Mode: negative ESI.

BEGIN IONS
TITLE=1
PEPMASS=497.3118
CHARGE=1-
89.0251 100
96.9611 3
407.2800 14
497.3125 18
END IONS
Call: Ion formula probably C27H45O8-. This ion alone may not settle the call. Retention 96 s. Energy setting: 53.
Assigned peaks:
497.3125: C27H45O8- (precursor)
89.0251: C3H5O3-

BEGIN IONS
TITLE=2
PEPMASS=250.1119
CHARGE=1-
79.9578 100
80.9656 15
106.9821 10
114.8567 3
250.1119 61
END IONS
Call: Probably not a sample metabolite as such: calcium adduct ion, CaC12H20NO2-. Retention 112 s. Energy setting: 53.

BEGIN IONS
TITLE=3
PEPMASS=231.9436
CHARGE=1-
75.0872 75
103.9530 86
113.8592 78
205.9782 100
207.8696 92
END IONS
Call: Likely inorganic or metal-containing ion. Retention 23 s. Energy setting: 53.

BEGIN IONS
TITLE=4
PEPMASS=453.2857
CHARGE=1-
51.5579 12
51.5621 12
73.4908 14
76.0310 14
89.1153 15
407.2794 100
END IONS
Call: The ion is C25H41O7-. Retention 99 s. Energy setting: 53.

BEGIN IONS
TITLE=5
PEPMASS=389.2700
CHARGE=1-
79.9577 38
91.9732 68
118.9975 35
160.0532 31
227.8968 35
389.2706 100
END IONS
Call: Ion formula probably C24H37O4-. This ion alone may not settle the call. Some main peaks are unassigned, so the spectrum may be mixed. Retention 75 s. Energy setting: 53.

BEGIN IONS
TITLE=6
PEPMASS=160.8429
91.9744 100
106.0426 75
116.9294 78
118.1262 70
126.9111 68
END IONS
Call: Likely inorganic or metal-containing ion. The spectrum may be mixed. Retention 23 s. Energy setting: 53.

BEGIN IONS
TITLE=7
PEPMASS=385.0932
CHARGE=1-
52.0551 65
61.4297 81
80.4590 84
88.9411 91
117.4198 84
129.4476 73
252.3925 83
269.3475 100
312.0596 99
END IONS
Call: The ion is C20H17O8-. A better scan would help confirm this. Some main peaks are unassigned, so the spectrum may be mixed. Retention 92 s. Energy setting: 53.

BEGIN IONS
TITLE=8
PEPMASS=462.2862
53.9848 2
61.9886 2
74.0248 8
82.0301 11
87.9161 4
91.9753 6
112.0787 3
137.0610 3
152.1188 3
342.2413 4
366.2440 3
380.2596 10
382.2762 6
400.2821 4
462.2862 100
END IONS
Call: Ion formula probably C26H40NO6-. This ion alone may not settle the call. Retention 112 s. Energy setting: 53.
Assigned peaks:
462.2862: C26H40NO6- (precursor)
382.2762: C25H36NO2- (CH4O4 lost)
380.2596: C25H34NO2- (CH6O4 lost)
366.2440: C24H32NO2- (C2H8O4 lost)
137.0610: C8H9O2-
82.0301: C4H4NO-
74.0248: C2H4NO2-

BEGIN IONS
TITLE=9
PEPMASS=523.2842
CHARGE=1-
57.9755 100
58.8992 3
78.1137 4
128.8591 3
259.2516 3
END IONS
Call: Formula candidates: C27H43N2O6S-, score 0.50. If right, neutral C27H44N2O6S, [M-H]-. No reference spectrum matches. Retention 132 s. Energy setting: 53.

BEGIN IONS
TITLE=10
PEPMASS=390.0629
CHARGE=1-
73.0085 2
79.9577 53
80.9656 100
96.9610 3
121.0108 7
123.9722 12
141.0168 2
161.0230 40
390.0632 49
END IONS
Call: Likely inorganic or metal-containing ion. Retention 96 s. Energy setting: 53.

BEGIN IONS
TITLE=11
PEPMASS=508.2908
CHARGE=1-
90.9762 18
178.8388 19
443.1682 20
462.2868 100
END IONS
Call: Ion formula probably C27H42NO8-. Retention 116 s. Energy setting: 53.
Assigned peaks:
462.2868: C26H40NO6- (CH2O2 lost)

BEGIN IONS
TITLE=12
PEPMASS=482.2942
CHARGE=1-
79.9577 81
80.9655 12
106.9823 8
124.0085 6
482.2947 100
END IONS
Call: Likely Taurolithocholic acid, CC(CCC(=O)NCCS(=O)(=O)O)C1CCC2C3CCC4CC(O)CCC4(C)C3CCC12C or a close isomer (C26H45NO5S, [M-H]-). Likely class: Steroids and steroid derivatives. Retention 122 s. Energy setting: 53.
Possible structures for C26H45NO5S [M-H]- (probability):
0.16 CC(CCC(=O)O)C1CCC2C3CCC4CC(NCCS(=O)(=O)O)CCC4(C)C3CCC12C
0.12 CC(CCC(=O)NCCS(=O)(=O)O)C1CCC2C3C(O)CC4CCCCC4(C)C3CCC12C
0.05 Taurolithocholic acid, CC(CCC(=O)NCCS(=O)(=O)O)C1CCC2C3CCC4CC(O)CCC4(C)C3CCC12C
0.67 other
Assigned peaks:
482.2947: C26H44NO5S- (precursor)
124.0085: C2H6NO3S-
80.9655: HO3S-

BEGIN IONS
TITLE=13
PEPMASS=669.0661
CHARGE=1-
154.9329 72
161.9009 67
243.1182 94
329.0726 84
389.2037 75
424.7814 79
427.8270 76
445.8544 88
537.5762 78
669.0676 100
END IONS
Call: Likely inorganic or metal-containing ion. Retention 42 s. Energy setting: 53.

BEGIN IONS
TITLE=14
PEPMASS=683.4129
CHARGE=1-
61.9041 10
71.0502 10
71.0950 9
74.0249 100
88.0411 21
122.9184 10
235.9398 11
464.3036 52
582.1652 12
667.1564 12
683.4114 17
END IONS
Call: Formula candidates: C35H59N2O11-, score 0.12. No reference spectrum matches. Retention 109 s. Energy setting: 53.

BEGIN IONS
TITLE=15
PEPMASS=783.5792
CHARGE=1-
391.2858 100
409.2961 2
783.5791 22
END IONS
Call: Ion formula probably C48H79O8-. This ion alone may not settle the call. Retention 82 s. Energy setting: 53.
Assigned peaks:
783.5791: C48H79O8- (precursor)
391.2858: C24H39O4-

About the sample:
Organism: Rattus norvegicus
Acquired on: Thermo Q Exactive Orbitrap
Study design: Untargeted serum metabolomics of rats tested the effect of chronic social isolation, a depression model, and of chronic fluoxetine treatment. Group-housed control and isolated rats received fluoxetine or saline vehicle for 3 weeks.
Run details: dose: 15 mg/kg/day; health: control (group housed); time: 3 weeks treatment; treatment: fluoxetine; material: serum
Data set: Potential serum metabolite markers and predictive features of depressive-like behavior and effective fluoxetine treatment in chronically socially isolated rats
